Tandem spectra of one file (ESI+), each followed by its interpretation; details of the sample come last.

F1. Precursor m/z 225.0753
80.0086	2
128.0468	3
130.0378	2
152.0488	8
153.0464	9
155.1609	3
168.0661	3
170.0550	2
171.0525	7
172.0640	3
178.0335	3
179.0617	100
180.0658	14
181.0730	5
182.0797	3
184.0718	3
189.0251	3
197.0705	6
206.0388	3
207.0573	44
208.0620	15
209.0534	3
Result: Best ion formula, uncertain: C12H9N4O+. RT = 2.9 min

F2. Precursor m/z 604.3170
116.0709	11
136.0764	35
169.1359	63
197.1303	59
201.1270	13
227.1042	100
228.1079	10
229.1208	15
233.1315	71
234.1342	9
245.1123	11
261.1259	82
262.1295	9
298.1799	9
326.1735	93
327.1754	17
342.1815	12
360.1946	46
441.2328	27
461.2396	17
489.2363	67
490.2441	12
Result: Tentatively CC(C)C(N)C(=O)N1CCCC1C(=O)NC(Cc1ccc(O)cc1)C(=O)N1CCCC1C(=O)NC(CCC(N)=O)C(=O)O or a related isomer (C29H42N6O8, [M+H]+). What was isolated is the M+1 isotope of that ion. RT = 2.3 min

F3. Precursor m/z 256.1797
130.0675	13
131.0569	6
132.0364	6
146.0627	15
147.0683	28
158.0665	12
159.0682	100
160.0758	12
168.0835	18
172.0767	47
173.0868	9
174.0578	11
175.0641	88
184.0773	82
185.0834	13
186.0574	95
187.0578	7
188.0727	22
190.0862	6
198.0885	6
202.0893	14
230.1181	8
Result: Likely calcium adduct ion: CaC12H28N2O+. This scan alone may not settle the call. RT = 4.2 min

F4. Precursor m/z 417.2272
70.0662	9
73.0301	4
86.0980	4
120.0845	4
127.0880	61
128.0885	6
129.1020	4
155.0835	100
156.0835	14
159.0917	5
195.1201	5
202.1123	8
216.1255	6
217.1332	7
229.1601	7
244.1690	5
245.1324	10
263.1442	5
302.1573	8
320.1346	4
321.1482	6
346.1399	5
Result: Best ion formula, uncertain: C22H34NaO6+. This spectrum alone may not be enough to confirm it. RT = 2.4 min

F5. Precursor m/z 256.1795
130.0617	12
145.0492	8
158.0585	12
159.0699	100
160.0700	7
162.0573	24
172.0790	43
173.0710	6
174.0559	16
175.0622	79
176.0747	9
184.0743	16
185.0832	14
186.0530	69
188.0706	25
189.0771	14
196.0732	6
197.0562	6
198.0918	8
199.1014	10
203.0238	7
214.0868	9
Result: Likely calcium adduct ion: CaC12H28N2O+. This scan alone may not settle the call. RT = 4.0 min

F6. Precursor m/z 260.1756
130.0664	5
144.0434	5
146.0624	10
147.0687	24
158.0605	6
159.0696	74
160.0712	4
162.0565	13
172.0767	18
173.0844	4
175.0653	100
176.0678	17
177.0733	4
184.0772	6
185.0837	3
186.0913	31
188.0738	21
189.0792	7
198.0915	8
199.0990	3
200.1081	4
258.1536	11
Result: Likely calcium adduct ion: CaC15H26N+. RT = 3.8 min

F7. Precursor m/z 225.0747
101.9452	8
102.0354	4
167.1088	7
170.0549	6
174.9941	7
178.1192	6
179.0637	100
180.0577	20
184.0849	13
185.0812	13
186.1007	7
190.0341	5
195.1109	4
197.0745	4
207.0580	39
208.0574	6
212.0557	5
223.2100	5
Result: Best ion formula, uncertain: C11H13O5+. This scan alone may not settle the call. Much of the strong signal is not assigned to this ion. RT = 3.5 min

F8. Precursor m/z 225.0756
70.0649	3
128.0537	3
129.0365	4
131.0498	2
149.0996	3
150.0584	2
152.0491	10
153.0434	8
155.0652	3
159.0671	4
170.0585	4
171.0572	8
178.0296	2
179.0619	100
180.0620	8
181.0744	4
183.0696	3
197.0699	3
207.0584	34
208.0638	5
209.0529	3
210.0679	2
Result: Best ion formula, uncertain: C12H9N4O+. RT = 3.2 min

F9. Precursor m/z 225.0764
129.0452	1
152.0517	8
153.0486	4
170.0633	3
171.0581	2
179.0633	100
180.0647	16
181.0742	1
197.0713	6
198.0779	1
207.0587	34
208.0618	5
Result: Best ion formula, uncertain: C12H9N4O+. Much of the strong signal is not assigned to this ion. RT = 3.4 min

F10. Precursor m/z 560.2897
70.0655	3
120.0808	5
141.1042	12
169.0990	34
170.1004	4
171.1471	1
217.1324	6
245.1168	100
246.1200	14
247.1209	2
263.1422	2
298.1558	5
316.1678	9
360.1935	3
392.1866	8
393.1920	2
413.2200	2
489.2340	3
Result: Best ion formula, uncertain: C24H42N5O10+. This scan alone may not settle the call. RT = 2.4 min.
Candidates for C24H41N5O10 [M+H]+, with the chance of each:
  CCC(C)C(NC(=O)C(CCC(=O)O)NC(=O)C(N)C(C)O)C(=O)N1CCCC1C(=O)NC(C(=O)O)C(C)O (in silico): 0.08
  CC(C)CC(NC(=O)C(CCC(=O)O)NC(=O)C(N)C(C)O)C(=O)N1CCCC1C(=O)NC(C(=O)O)C(C)O (in silico): 0.05
  other: 0.87

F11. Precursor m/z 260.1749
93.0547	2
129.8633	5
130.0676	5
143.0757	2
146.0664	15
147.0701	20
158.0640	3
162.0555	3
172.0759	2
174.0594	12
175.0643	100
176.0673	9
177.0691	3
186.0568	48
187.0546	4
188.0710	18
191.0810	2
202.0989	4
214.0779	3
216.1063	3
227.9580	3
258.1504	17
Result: Likely calcium adduct ion: CaC11H28N2O2+. RT = 4.4 min

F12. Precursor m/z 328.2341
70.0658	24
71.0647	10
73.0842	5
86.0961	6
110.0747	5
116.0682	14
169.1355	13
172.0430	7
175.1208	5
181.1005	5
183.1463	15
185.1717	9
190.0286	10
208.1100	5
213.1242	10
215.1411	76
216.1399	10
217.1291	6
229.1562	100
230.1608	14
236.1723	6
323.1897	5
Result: Best ion formula, uncertain: C14H34NO7+. This spectrum alone may not be enough to confirm it. Much of the strong signal is not assigned to this ion. RT = 2.2 min

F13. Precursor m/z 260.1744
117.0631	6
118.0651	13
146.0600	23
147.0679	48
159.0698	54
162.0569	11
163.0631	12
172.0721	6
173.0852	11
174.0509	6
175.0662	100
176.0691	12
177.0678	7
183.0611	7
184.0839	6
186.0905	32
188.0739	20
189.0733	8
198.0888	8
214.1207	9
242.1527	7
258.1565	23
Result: Likely calcium adduct ion: CaC15H26N+. RT = 3.3 min

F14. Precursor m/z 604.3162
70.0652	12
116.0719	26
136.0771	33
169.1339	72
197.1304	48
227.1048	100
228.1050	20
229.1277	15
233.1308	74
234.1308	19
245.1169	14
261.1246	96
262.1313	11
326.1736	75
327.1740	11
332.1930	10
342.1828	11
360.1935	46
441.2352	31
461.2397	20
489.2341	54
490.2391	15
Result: Tentatively CC(C)C(N)C(=O)N1CCCC1C(=O)NC(Cc1ccc(O)cc1)C(=O)N1CCCC1C(=O)NC(CCC(N)=O)C(=O)O or a related isomer (C29H42N6O8, [M+H]+). What was isolated is the M+1 isotope of that ion. RT = 2.3 min

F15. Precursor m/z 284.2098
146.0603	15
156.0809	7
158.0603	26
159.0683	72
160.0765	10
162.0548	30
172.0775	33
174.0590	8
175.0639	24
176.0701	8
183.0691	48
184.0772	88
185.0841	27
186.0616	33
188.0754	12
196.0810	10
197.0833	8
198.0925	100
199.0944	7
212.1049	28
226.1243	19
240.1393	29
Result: Likely calcium adduct ion: CaC14H32N2O+. RT = 4.4 min

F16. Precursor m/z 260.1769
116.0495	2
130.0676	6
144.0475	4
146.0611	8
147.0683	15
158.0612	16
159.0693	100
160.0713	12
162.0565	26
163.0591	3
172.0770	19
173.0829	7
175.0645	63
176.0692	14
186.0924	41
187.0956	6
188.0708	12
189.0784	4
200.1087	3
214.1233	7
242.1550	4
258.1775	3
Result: Best ion formula, uncertain: C15H22N3O+. This spectrum alone may not be enough to confirm it. RT = 4.0 min.
Candidates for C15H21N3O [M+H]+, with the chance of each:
  NC(=O)CCCCCCCc1nc2ccccc2[nH]1 (in silico): 0.11
  other: 0.89

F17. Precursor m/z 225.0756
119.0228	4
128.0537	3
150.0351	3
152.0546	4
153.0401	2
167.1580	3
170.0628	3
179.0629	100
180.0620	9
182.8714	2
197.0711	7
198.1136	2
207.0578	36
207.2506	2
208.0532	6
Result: Best ion formula, uncertain: C12H9N4O+. Much of the strong signal is not assigned to this ion. RT = 2.8 min

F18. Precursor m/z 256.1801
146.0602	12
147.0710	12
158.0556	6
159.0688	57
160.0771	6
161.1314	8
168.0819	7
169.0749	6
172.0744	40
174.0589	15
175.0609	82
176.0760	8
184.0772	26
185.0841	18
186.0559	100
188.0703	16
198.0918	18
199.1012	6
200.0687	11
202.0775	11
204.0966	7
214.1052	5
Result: Likely calcium adduct ion: CaC12H28N2O+. This scan alone may not settle the call. RT = 4.1 min

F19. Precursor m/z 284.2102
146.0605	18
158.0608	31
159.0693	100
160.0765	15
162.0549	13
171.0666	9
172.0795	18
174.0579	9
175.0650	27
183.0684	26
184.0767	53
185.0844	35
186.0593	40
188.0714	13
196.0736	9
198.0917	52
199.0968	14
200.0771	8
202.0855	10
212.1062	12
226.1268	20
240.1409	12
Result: Likely calcium adduct ion: CaC14H32N2O+. This scan alone may not settle the call. RT = 4.4 min

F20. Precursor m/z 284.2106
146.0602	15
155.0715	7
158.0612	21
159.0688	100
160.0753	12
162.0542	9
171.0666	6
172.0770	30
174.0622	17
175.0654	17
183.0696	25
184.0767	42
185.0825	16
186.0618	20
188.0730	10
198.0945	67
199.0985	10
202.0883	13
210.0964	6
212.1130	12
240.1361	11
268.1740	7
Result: Likely calcium adduct ion: CaC14H32N2O+. This scan alone may not settle the call. RT = 4.3 min

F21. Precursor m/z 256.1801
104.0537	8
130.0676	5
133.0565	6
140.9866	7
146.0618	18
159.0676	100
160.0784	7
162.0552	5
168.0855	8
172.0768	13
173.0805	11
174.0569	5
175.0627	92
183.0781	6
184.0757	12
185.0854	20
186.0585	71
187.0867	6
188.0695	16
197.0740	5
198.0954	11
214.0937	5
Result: Likely calcium adduct ion: CaC12H28N2O+. This scan alone may not settle the call. RT = 4.0 min

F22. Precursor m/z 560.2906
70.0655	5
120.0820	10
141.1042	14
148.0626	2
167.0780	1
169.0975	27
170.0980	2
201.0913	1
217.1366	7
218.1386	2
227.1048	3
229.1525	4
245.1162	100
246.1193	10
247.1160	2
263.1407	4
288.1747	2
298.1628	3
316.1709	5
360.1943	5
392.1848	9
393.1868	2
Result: C24H42N5O10+; most likely C24H41N5O10 as [M+H]+. No structure assigned. This scan alone may not settle the call. RT = 2.4 min.
Candidates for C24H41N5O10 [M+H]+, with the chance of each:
  CCC(C)C(NC(=O)C(CCC(=O)O)NC(=O)C(N)C(C)O)C(=O)N1CCCC1C(=O)NC(C(=O)O)C(C)O (in silico): 0.09
  CC(C)CC(NC(=O)C(CCC(=O)O)NC(=O)C(N)C(C)O)C(=O)N1CCCC1C(=O)NC(C(=O)O)C(C)O (in silico): 0.05
  other: 0.86

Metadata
Species: Pseudomonas aeruginosa
Mass spectrometer: microTOF LC
Extract: ethyl acetate/methanol
Strain: PA14
Genotype: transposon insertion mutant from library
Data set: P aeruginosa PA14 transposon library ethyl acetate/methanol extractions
Tags: proteomics
